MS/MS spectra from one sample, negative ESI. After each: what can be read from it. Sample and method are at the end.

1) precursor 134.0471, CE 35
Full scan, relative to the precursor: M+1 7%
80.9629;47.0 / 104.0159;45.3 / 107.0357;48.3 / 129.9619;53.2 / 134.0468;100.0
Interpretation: Tentative composition C5H4N5-. A better scan would help confirm this. It comes off at 5.9 min.

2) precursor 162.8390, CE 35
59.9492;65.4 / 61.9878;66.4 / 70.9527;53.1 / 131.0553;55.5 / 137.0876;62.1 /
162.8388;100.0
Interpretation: Likely inorganic or metal-containing ion. It comes off at 5.9 min.

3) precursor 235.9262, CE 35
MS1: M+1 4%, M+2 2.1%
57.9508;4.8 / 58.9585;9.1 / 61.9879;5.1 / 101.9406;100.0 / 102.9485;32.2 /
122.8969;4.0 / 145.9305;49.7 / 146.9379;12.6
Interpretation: Likely inorganic or metal-containing ion. It comes off at 5.9 min.

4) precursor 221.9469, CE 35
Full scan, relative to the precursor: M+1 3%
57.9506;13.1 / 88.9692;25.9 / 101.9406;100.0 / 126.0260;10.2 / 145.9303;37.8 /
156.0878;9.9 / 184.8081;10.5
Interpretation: Likely inorganic or metal-containing ion. It comes off at 5.9 min.

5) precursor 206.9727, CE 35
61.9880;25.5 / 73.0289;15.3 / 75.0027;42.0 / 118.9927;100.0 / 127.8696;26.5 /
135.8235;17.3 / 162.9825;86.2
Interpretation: Likely inorganic or metal-containing ion. A better scan would help confirm this. It comes off at 5.9 min.

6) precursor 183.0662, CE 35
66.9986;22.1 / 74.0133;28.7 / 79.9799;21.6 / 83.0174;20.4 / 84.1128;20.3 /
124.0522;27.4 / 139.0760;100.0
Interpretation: Likely formula C9H12O4 ([M-H]-, ion C9H11O4-). It comes off at 5.9 min.
Annotated peaks: m/z 139.0760 C8H11O2- loss of CO2; m/z 124.0522 C7H8O2-•
Structure candidates for C9H12O4 [M-H]-, most likely first: CC1=CCC(C(=O)O)C(C(=O)O)C1 0.09; 1-methylcyclohex-2-ene-1,2-dicarboxylic acid, CC1(C(=O)O)CCCC=C1C(=O)O 0.04; other 0.87

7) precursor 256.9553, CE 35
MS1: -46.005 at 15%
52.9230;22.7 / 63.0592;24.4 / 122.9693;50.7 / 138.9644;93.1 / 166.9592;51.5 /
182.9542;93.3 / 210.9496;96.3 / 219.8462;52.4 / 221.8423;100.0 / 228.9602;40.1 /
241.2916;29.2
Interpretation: Likely inorganic or metal-containing ion. It comes off at 5.9 min.

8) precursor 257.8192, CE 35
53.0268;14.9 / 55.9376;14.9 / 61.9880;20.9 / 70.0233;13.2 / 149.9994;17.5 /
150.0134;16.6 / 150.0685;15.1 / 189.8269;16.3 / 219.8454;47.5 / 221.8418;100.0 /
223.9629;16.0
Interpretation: Likely inorganic or metal-containing ion. It comes off at 5.9 min.

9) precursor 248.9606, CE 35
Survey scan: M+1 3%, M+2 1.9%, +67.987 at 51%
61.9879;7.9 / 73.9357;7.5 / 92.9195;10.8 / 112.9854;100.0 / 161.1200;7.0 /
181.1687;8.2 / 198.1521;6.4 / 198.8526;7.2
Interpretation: Likely inorganic or metal-containing ion. It comes off at 5.9 min.

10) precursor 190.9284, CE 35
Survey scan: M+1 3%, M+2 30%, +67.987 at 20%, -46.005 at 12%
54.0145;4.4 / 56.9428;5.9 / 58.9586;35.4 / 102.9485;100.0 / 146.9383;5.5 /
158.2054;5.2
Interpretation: Likely inorganic or metal-containing ion. It comes off at 5.9 min.

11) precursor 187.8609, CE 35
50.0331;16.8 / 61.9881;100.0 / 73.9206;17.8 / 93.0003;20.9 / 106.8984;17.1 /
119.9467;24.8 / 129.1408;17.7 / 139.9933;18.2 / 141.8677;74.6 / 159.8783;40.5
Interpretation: Likely inorganic or metal-containing ion. A better scan would help confirm this. It comes off at 5.9 min.

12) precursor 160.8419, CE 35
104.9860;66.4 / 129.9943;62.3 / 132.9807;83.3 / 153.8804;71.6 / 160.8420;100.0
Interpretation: Likely inorganic or metal-containing ion. A better scan would help confirm this. It comes off at 5.9 min.

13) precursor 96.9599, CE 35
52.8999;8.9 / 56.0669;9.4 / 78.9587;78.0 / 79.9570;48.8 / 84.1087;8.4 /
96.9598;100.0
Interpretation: Likely inorganic or metal-containing ion. A better scan would help confirm this. It comes off at 5.9 min.

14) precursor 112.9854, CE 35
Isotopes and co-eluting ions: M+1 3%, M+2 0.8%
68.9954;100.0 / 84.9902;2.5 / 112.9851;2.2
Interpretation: [M-H]- of C2HF3O2; best candidate, uncertain: Trifluoroacetic acid, O=C(O)C(F)(F)F. It comes off at 5.9 min.
Annotated peaks: m/z 112.9851 precursor; m/z 68.9954 CF3- loss of CO2
Structure candidates for C2HF3O2 [M-H]-, most likely first: Trifluoroacetic acid, O=C(O)C(F)(F)F 0.51; other 0.49

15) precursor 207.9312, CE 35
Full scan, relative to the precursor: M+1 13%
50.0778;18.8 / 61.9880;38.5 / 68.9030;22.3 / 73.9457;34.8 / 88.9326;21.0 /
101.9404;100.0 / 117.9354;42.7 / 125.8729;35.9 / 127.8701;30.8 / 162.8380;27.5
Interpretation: Likely inorganic or metal-containing ion. It comes off at 5.9 min.

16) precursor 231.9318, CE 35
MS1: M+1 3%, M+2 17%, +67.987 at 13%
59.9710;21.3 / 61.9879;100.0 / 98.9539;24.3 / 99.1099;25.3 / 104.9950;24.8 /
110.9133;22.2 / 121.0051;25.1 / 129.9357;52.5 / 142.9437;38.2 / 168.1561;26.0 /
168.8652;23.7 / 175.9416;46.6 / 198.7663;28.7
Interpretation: Likely inorganic or metal-containing ion. A better scan would help confirm this. It comes off at 5.9 min.

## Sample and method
Source: Vibrio cholerae
MS platform: Thermo Fusion Orbitrap
Study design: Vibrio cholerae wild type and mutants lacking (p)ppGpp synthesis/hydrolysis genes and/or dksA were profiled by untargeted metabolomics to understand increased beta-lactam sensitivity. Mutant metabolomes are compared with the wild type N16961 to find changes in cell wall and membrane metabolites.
Run details: material: bacterial cells; strain: N16961 background; method: rp neg; factor: mutanat; sample source: Bacterial origin
Data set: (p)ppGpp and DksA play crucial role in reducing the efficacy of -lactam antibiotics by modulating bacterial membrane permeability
